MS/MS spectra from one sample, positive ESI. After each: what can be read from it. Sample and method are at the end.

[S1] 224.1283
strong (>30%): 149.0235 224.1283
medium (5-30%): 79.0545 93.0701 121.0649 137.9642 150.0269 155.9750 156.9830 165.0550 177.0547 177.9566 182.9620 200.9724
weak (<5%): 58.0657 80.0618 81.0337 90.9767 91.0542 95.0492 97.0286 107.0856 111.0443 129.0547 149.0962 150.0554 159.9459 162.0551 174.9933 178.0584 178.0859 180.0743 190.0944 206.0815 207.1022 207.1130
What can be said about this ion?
Composition C12H18NO3+; not identified further. This scan alone may not settle the call. Much of the strong signal is not assigned to this ion. Retention 8.7 min.

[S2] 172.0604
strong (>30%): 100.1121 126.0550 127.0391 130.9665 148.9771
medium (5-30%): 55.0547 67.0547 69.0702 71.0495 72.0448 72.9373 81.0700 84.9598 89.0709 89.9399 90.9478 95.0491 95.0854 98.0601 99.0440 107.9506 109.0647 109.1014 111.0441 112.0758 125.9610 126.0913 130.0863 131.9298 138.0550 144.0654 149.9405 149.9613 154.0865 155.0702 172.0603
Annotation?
Tentative composition C7H10NO4+. This scan alone may not settle the call. Much of the strong signal is not assigned to this ion. Retention 8.7 min.

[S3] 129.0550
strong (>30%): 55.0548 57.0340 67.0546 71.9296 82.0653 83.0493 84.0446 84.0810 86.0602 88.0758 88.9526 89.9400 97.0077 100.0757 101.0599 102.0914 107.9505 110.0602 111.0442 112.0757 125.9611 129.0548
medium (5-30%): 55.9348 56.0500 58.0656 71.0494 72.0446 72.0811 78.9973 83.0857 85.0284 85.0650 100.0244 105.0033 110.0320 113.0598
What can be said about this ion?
Neutral losses: H2O to 111.0442, CO to 101.0599, CH2O2 to 83.0493, C2H2O3 to 55.0548. Small ions: 113.0598 C6H9O2+, 111.0442 C6H7O2+, 101.0599 C5H9O2+, 85.0650 C5H9O+, 85.0284 C4H5O2+, 84.0446 C4H6NO+, 83.0493 C5H7O+, 72.0446 C3H6NO+, 71.0494 C4H7O+, 67.0546 C5H7+, 57.0340 C3H5O+, 56.0500 C3H6N+. Possible markers: 84.0446 (glutamate or glutamine fragment). Retention 8.7 min.

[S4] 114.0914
strong (>30%): 114.0914 [C6H12NO+ precursor]
medium (5-30%): 55.9349 68.0499 [C4H6N+ (loss of C2H6O)] 69.0339 [C4H5O+ (loss of C2H7N)] 69.0703 [C5H9+ (loss of CH3NO)] 70.0655 [C4H8N+ (loss of C2H4O)] 72.0811 [C4H10N+ (loss of C2H2O)] 72.9375 79.0545 [C6H7+ (loss of H2O + NH3)] 86.0602 [C4H8NO+ (loss of C2H4)] 90.9478 96.0808 [C6H10N+ (loss of H2O)]
weak (<5%): 53.0392 [C4H5+ (loss of C2H7NO)] 55.0184 [C3H3O+ (loss of C3H9N)] 55.0547 [C4H7+ (loss of C2H5NO)] 57.0340 [C3H5O+ (loss of C3H7N)] 58.0657 [C3H8N+ (loss of C3H4O)] 59.0496 [C3H7O+ (loss of C3H5N)] 67.0294 67.0547 [C5H7+ (loss of CH5NO)] 69.0450 71.0495 [C4H7O+ (loss of C2H5N)] 72.0447 [C3H6NO+ (loss of C3H6)] 73.0399 73.0650 [C4H9O+ (loss of C2H3N)] 84.0809 [C5H10N+ (loss of CH2O)] 85.0760 86.0966 [C5H12N+ (loss of CO)] 87.0441 95.0493 95.0857 96.0444 97.0285 97.0649 [C6H9O+ (loss of NH3)] 98.0965 107.9812
Annotation?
C6H12NO+; most likely C6H11NO as [M+H]+. No structure assigned. Retention 8.8 min.
Possible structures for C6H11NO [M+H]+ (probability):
  Caprolactam, OC1=NCCCCC1: 19%
  3-iminohexan-2-one, CCCC(=N)C(C)=O: 5%
  something else: 76%

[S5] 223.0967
strong (>30%): 149.0235 [C8H5O3+ (loss of C4H10O)]
medium (5-30%): 93.0700 [C7H9+] 121.0649 [C8H9O+] 150.0269 155.9747 165.0550 [C9H9O3+ (loss of C3H6O)] 177.0548 [C10H9O3+ (loss of C2H6O)]
weak (<5%): 58.0657 79.0545 [C6H7+] 91.0544 119.0494 [C8H7O+] 137.9643 156.9828 177.9567 178.0866 178.1226 200.9726
Identity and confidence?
[M+H]+ of C12H14O4; probably Diethyl phthalate, CCOC(=O)c1ccccc1C(=O)OCC or a near isomer. Class: Benzene and substituted derivatives. Retention 8.8 min.
Possible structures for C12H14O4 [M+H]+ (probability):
  Diethyl phthalate, CCOC(=O)c1ccccc1C(=O)OCC: 45%
  something else: 55%

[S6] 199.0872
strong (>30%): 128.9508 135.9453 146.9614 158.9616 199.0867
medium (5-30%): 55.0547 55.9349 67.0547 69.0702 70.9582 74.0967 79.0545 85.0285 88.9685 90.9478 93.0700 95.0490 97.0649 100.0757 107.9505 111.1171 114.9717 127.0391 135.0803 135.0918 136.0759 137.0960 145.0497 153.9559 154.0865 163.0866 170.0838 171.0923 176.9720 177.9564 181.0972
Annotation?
Tentative composition C12H11N2O+. The call may need more than this one scan. Much of the strong signal is not assigned to this ion. Retention 8.9 min.

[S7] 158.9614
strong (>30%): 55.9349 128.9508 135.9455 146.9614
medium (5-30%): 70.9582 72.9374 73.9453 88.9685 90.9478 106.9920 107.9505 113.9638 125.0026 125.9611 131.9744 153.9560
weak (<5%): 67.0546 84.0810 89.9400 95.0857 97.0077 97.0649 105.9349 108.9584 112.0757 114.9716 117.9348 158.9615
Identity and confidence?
Likely inorganic or metal-containing ion. Retention 8.9 min.

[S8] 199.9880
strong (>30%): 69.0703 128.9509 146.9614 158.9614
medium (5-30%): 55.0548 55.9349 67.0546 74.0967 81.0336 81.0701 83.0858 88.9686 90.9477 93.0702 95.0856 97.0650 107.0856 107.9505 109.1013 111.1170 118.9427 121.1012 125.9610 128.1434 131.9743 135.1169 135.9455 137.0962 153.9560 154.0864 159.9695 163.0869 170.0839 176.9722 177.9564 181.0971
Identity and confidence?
Likely iron adduct ion: FeC5H8N2O3+. Retention 8.9 min.

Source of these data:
Source: Homo sapiens
Mass spectrometer: Q Exactive
This injection: material: human milk
Accession: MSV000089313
